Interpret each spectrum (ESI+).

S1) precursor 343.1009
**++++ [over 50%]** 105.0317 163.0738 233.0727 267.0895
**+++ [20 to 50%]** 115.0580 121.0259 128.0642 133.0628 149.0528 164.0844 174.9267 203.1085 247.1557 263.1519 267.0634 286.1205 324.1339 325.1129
Best ion formula, uncertain: C15H19O9+. This spectrum alone may not be enough to confirm it. Much of the strong signal is not assigned to this ion. RT 3.8 min.

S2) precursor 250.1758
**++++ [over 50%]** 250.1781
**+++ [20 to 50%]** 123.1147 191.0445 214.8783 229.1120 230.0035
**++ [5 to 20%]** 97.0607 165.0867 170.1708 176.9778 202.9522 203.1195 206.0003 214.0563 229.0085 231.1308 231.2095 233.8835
Best ion formula, uncertain: C13H25NNaO2+. This ion alone may not settle the call. Much of the strong signal is not assigned to this ion. RT 4.9 min.

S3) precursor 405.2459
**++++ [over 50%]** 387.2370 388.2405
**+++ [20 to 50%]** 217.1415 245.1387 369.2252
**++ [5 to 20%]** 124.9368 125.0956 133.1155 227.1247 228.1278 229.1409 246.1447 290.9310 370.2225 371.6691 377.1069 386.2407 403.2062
Best ion formula, uncertain: C20H37O8+. RT 4.6 min.
Annotated peaks: 125.0956: C8H13O+; 217.1415: C11H21O4+; 245.1387: C12H21O5+; 369.2252: C20H33O6+ loss of 2 H2O; 387.2370: C20H35O7+ loss of H2O

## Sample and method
Sample origin: Homo sapiens
Instrument: maXis
Preparation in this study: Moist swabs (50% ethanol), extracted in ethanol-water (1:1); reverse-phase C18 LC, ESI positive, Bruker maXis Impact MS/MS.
Run details: material: skin swab; clinical group: healthy; method: electrospray ionization (positive), C18 reverse phase, maXis Impact; extract: ethanol-water (1:1)
Data set: 3D molecular analysis of skin surface -man -Woman. MS/MS Data
